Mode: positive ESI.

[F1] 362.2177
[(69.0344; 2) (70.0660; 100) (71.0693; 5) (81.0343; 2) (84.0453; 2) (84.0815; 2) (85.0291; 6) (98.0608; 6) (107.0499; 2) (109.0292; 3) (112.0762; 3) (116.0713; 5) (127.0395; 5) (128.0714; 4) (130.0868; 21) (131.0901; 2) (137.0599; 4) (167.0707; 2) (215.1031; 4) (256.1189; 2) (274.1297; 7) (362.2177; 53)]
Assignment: Small ions: 130.0868 C6H12NO2+, 98.0608 C5H8NO+, 85.0291 C4H5O2+. Eluted at 7.9 min.

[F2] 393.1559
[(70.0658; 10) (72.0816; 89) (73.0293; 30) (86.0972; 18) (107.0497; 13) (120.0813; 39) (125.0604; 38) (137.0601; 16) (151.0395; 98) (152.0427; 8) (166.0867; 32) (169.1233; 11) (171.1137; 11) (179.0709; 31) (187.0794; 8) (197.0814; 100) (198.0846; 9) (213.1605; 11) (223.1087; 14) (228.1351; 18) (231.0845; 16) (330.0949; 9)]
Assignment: The ion at 197.0814 would be the monomer if this is a proton-bound dimer. Small ions: 171.1137 C8H15N2O2+, 169.1233 C10H17O2+, 151.0395 C8H7O3+, 125.0604 C7H9O2+, 120.0813 C8H10N+, 107.0497 C7H7O+, 86.0972 C5H12N+, 73.0293 C3H5O2+, 72.0816 C4H10N+, 70.0658 C4H8N+. Formula candidates: C13H25N6O6S+ (score 0.22, explains 97%). Eluted at 7.9 min.

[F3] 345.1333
[(70.0658; 3) (82.0659; 5) (86.0606; 5) (87.0448; 6) [C4H7O2+] (100.0763; 5) (105.0703; 3) (107.0498; 72) [C7H7O+] (110.0275; 5) (112.0761; 7) (114.0556; 44) (137.0602; 100) [C8H9O2+] (138.0633; 12) (142.0502; 16) (149.0598; 4) [C9H9O2+] (160.0611; 23) (167.0709; 4) [C9H11O3+] (175.0765; 4) (191.0700; 6) (199.1082; 7) (285.1134; 4) (309.1131; 4) [C19H17O4+] (345.1369; 11) [C19H21O6+ (precursor)]]
Assignment: Tentative composition C19H21O6+. A better scan would help confirm this. Estimated probability 0.66. Eluted at 7.9 min.

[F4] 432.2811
[(73.0655; 1) (86.0970; 1) (87.0447; 4) [C4H7O2+] (89.0604; 100) [C4H9O2+ from *CCOCCO] (90.0637; 4) (107.0498; 1) (107.0708; 4) [C4H11O3+ from *OCCOCCO] (131.0708; 1) (133.0864; 47) [C6H13O3+ from *CCOCCOCCO] (134.0893; 3) (177.1128; 16) [C8H17O4+ from *CCOCCOCCOCCO] (221.1393; 3) (283.1758; 1) (327.2019; 3) (371.2285; 2) (415.2549; 69) [C18H39O10+] (416.2585; 16) (432.2818; 12) [C18H42NO10+ (precursor)]]
Assignment: Likely Nonaethylene glycol, OCCOCCOCCOCCOCCOCCOCCOCCOCCO (C18H38O10, [M+NH4]+). Class: Organooxygen compounds. Estimated probability 0.87. Eluted at 8.0 min.
Structure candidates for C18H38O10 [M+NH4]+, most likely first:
Nonaethylene glycol, OCCOCCOCCOCCOCCOCCOCCOCCOCCO: 0.87
something else: 0.13

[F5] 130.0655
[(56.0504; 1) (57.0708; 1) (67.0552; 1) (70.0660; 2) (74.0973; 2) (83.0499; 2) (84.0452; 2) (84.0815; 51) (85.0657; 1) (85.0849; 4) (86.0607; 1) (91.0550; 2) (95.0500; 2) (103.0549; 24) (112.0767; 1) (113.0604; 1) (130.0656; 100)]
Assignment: Tentative composition C9H8N+. This spectrum alone may not be enough to confirm it. Eluted at 7.9 min.

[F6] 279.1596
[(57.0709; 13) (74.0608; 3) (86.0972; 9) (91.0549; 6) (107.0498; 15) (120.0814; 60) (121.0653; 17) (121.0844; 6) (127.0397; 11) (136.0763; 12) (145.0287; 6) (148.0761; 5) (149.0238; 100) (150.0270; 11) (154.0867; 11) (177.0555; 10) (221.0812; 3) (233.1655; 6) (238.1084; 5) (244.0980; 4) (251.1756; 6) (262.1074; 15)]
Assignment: Small ions: 149.0238 C8H5O3+, 127.0397 C6H7O3+, 121.0653 C8H9O+, 120.0814 C8H10N+, 107.0498 C7H7O+, 91.0549 C7H7+, 86.0972 C5H12N+. Eluted at 7.9 min.

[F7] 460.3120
[(70.0660; 7) (72.0814; 3) (84.0816; 3) (86.0970; 9) (87.0447; 3) (89.0604; 57) [C4H9O2+] (91.0553; 2) (107.0497; 16) [C7H7O+] (107.0706; 3) (130.0866; 2) (133.0865; 42) [C6H13O3+] (134.0898; 2) (137.0599; 4) [C8H9O2+] (151.0393; 26) [C8H7O3+] (177.1124; 21) [C8H17O4+] (231.0777; 4) (283.1743; 2) (327.2027; 3) (371.2272; 2) (415.2548; 78) (416.2575; 23) (460.3127; 100) [C20H46NO10+ (precursor)]]
Assignment: Tentative composition C20H46NO10+. Estimated probability 0.90. Eluted at 7.9 min.

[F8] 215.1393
[(56.0504; 63) [C3H6N+] (69.0707; 24) [C5H9+] (70.0658; 14) [C4H8N+] (74.0974; 16) [C4H12N+] (80.0503; 26) [C5H6N+] (81.0343; 36) [C5H5O+] (86.0972; 33) [C5H12N+] (91.0548; 14) [C7H7+] (95.0860; 13) [C7H11+] (98.9847; 14) (101.0715; 17) [C4H9N2O+] (130.0658; 21) [C9H8N+] (137.0713; 54) [C7H9N2O+] (169.0765; 100) (169.1340; 93) [C9H17N2O+] (170.0800; 25) (170.0967; 18) (179.0828; 21) (188.0710; 17) (197.0932; 14) (198.1126; 16) [C10H16NO3+] (215.1391; 16) [C10H19N2O3+ (precursor)]]
Assignment: C10H19N2O3+; most likely C10H18N2O3 as [M+H]+. No structure assigned. Estimated probability 0.96. Eluted at 7.9 min.

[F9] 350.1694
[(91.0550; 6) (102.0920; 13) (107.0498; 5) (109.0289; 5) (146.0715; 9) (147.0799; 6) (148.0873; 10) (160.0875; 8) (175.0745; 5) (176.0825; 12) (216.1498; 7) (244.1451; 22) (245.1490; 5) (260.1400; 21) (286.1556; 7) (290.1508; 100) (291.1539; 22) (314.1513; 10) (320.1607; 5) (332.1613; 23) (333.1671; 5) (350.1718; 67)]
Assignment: Small ions: 160.0875 C9H10N3+, 148.0873 C8H10N3+, 107.0498 C7H7O+, 102.0920 C5H12NO+, 91.0550 C7H7+. Formula candidates: C15H25N3NaO5+ (score 0.27, explains 74%). Eluted at 8.0 min.

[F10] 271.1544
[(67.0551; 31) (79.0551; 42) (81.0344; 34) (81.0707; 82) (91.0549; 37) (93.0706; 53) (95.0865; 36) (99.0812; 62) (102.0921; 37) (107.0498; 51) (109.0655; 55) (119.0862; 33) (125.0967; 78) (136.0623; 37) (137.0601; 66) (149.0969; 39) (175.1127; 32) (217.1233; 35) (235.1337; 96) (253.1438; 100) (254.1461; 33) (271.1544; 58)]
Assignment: Mass differences fit H2O to 253.1438, 2 H2O to 235.1337, 3 H2O to 217.1233, C6H10O4 to 125.0967. Small ions: 149.0969 C10H13O+, 125.0967 C8H13O+, 119.0862 C9H11+, 109.0655 C7H9O+, 107.0498 C7H7O+, 102.0921 C5H12NO+, 99.0812 C6H11O+, 95.0865 C7H11+, 93.0706 C7H9+, 91.0549 C7H7+, 81.0707 C6H9+, 81.0344 C5H5O+, 79.0551 C6H7+. Eluted at 7.9 min.

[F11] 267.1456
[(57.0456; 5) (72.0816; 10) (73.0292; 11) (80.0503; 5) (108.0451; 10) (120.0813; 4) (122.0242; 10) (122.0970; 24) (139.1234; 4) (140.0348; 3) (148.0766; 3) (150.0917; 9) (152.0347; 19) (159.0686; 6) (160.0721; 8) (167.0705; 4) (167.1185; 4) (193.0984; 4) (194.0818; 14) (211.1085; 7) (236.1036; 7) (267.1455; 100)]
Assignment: Mass differences fit CH5N to 236.1036. Formula candidates: C12H19N4O3+ (score 0.77, explains 92%). Top candidate: [M+H]+ of C12H18N4O3. Assuming C12H19N4O3+: fragment formulas: 236.1036 C11H14N3O3+, 211.1085 C10H15N2O3+, 194.0818 C10H12NO3+, 193.0984 C10H13N2O2+, 167.1185 C9H15N2O+, 167.0705 C9H11O3+, 160.0721 C5H10N3O3+, 152.0347 C7H6NO3+, 150.0917 C9H12NO+, 148.0766 C9H10NO+, 140.0348 C6H6NO3+, 139.1234 C8H15N2+, 122.0970 C8H12N+, 122.0242 C6H4NO2+, 120.0813 C8H10N+, 108.0451 C6H6NO+, 80.0503 C5H6N+, 73.0292 C3H5O2+, 72.0816 C4H10N+, 57.0456 C2H5N2+. Eluted at 8.0 min.

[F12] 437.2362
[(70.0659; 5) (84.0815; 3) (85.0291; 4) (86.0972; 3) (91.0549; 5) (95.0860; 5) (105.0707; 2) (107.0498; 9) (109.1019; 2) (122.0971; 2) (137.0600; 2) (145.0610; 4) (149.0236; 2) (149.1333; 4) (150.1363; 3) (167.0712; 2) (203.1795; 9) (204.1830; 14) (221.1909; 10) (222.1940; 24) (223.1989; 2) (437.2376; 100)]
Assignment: Small ions: 167.0712 C9H11O3+, 149.1333 C11H17+, 122.0971 C8H12N+, 109.1019 C8H13+, 107.0498 C7H7O+, 105.0707 C8H9+, 95.0860 C7H11+, 91.0549 C7H7+, 86.0972 C5H12N+, 85.0291 C4H5O2+, 84.0815 C5H10N+, 70.0659 C4H8N+. Eluted at 7.9 min.

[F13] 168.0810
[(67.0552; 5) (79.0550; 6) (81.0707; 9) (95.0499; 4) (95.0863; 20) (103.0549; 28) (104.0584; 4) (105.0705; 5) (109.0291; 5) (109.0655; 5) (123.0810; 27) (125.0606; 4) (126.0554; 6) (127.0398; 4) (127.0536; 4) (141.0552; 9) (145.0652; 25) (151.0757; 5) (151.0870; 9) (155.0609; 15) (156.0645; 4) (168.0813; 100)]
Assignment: Small ions: 105.0705 C8H9+, 103.0549 C8H7+, 79.0550 C6H7+. Eluted at 7.9 min.

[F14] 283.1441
[(69.0706; 6) [C5H9+] (70.0659; 27) [C4H8N+] (81.0341; 11) [C5H5O+] (81.0706; 11) [C6H9+] (89.0605; 100) (95.0860; 7) [C7H11+] (105.0703; 12) [C8H9+] (107.0498; 62) [C7H7O+] (114.9619; 83) (122.0604; 7) [C7H8NO+] (133.0863; 34) (136.0761; 7) [C8H10NO+] (160.0760; 21) [C10H10NO+] (171.0248; 24) (177.1015; 21) (178.0979; 11) (185.0720; 31) [C11H9N2O+] (211.0869; 41) [C13H11N2O+] (239.0806; 22) (239.1483; 12) (256.1338; 17) [C16H18NO2+] (283.1410; 7)]
Assignment: C17H19N2O2+; most likely C17H18N2O2 as [M+H]+. No structure assigned. A better scan would help confirm this. Estimated probability 0.91. Eluted at 7.9 min.
Structure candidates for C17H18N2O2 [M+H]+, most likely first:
Oc1ccc(CNCCc2c[nH]c3ccc(O)cc23)cc1 (in silico): 0.13
something else: 0.87

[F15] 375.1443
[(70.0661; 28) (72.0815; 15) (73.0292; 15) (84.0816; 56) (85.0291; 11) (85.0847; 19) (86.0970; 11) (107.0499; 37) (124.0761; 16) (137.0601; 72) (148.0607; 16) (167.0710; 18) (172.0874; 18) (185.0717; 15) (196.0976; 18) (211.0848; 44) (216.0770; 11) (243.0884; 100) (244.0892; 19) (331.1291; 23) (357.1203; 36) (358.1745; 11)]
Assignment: Small ions: 172.0874 C10H10N3+, 124.0761 C7H10NO+, 107.0499 C7H7O+, 86.0970 C5H12N+, 85.0291 C4H5O2+, 84.0816 C5H10N+, 73.0292 C3H5O2+, 72.0815 C4H10N+. Eluted at 7.9 min.

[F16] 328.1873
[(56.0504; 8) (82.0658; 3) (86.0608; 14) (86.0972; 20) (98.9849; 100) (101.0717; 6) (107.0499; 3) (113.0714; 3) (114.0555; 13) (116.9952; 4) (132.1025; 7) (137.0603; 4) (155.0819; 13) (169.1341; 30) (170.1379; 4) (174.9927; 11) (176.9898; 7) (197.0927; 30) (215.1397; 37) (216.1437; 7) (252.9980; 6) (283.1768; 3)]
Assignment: Small ions: 169.1341 C9H17N2O+, 155.0819 C7H11N2O2+, 132.1025 C6H14NO2+, 114.0555 C5H8NO2+, 101.0717 C4H9N2O+, 86.0972 C5H12N+, 86.0608 C4H8NO+. Eluted at 7.9 min.

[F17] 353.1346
[(61.0293; 4) [C2H5O2+] (69.0343; 6) [C4H5O+] (72.0816; 11) [C4H10N+] (81.0343; 8) [C5H5O+] (99.0448; 4) (137.0602; 18) [C8H9O2+] (147.0921; 23) [C9H11N2+] (159.0921; 15) [C10H11N2+] (161.1078; 5) [C10H13N2+] (173.1078; 14) [C11H13N2+] (175.0871; 100) [C10H11N2O+] (176.0907; 13) (185.1078; 4) [C12H13N2+] (189.1028; 13) [C11H13N2O+] (217.0980; 4) [C12H13N2O2+] (217.1554; 10) (219.0770; 4) (291.1345; 15) [C15H19N2O4+] (309.1454; 50) [C15H21N2O5+] (310.1490; 10) (335.1247; 11) [C16H19N2O6+] (353.1351; 42) [C16H21N2O7+ (precursor)]]
Assignment: Likely Cc1cc2nc(C(=O)O)c(=O)n(CC(O)C(O)C(O)CO)c2cc1C (C16H20N2O7, [M+H]+). Estimated probability 0.71. Eluted at 7.9 min.
Structure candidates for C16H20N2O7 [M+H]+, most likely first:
Cc1cc2nc(C(=O)O)c(=O)n(CC(O)C(O)C(O)CO)c2cc1C: 0.71
something else: 0.29

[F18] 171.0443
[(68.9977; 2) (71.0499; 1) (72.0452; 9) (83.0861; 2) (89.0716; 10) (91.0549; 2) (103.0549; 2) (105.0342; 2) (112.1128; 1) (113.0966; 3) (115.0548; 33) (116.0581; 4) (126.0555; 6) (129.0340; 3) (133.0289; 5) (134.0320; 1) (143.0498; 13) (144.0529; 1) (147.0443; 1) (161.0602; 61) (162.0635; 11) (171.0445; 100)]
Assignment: The ion is C11H7O2+. Eluted at 7.9 min.

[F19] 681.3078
[(70.0660; 2) [C4H8N+] (72.0817; 2) [C4H10N+] (86.0974; 2) [C5H12N+] (110.0719; 2) [C5H8N3+] (179.0802; 5) [C7H12N2NaO2+] (207.0759; 2) (225.0850; 8) (269.1117; 2) [C10H18N2NaO5+] (278.1485; 20) [C12H21N3NaO3+] (305.1600; 2) [C13H22N4NaO3+] (306.1449; 2) (324.1539; 9) (407.1921; 26) (408.1962; 2) (435.1845; 11) (436.1943; 4) [C17H30N3O10+] (453.1974; 22) (454.2008; 4) (506.2633; 7) (552.2655; 13) [C23H39N5NaO9+] (553.2711; 4) (681.3098; 100) [C28H46N6NaO12+ (precursor)]]
Assignment: C28H46N6NaO12+; most likely C28H46N6O12 as [M+Na]+. No structure assigned. Estimated probability 0.82. Eluted at 7.9 min.

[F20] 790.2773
[(85.0290; 5) [C4H5O2+] (91.0549; 74) [C7H7+] (92.0583; 7) (103.0548; 1) (117.0704; 17) [C9H9+] (119.0495; 4) (145.0652; 78) [C10H9O+] (146.0685; 8) (161.0598; 10) [C10H9O2+] (171.0448; 4) (179.0708; 82) [C10H11O3+] (180.0739; 8) (189.0552; 70) [C11H9O3+] (190.0581; 6) (207.0657; 37) [C11H11O4+] (208.0689; 4) (225.0762; 100) [C11H13O5+] (226.0796; 11) (242.1035; 6) [C11H16NO5+] (387.1278; 3) (404.1562; 16) [C17H26NO10+] (405.1585; 5)]
Assignment: Tentative composition C34H48NO20+. This ion alone may not settle the call. Estimated probability 0.69. Eluted at 7.9 min.

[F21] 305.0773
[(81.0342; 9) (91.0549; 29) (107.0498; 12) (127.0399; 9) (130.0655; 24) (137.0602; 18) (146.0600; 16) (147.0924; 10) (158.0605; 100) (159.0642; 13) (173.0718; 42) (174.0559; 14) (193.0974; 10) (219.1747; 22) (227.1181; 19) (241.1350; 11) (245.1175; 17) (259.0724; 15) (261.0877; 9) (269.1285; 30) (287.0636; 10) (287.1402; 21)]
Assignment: Mass differences fit CH2O2 to 259.0724. Small ions: 158.0605 C10H8NO+, 147.0924 C9H11N2+, 130.0655 C9H8N+, 127.0399 C6H7O3+, 107.0498 C7H7O+, 91.0549 C7H7+, 81.0342 C5H5O+. Eluted at 7.9 min.

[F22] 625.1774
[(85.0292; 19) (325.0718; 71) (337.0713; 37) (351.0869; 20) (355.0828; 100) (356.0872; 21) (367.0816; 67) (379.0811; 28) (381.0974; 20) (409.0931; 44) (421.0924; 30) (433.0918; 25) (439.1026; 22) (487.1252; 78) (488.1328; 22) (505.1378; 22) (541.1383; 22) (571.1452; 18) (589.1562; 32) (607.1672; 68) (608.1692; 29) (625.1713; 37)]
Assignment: The ion is C28H33O16+. Eluted at 7.9 min.

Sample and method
Organism: Cyrtopodium glutiniferum
MS platform: Q Exactive Plus
Study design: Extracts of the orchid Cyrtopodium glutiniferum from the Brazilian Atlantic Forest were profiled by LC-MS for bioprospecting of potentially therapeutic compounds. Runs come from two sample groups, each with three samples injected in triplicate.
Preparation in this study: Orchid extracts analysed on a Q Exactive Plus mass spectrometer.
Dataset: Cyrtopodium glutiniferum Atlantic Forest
